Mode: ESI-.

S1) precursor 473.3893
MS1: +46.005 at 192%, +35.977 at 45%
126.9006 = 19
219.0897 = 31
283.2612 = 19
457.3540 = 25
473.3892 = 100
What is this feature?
Tentative composition C33H49N2-. Another ion of the same compound would help confirm this. RT 9.9 min.

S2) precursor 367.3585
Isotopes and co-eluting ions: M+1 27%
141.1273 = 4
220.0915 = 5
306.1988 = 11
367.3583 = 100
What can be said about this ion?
Tentative composition C24H47O2-. A better scan would help confirm this. RT 10.0 min.

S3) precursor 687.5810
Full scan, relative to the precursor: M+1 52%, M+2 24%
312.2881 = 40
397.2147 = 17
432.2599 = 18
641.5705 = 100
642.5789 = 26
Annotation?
Reads as inorganic or metal-containing ion. RT 10.0 min.

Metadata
Source: Asparagopsis taxiformis
Instrument: Bruker timsTOF
Sample: material: gametophyte thalli; time: Fall; sampling year: 2021; sample source: sample; temp: 27
Title: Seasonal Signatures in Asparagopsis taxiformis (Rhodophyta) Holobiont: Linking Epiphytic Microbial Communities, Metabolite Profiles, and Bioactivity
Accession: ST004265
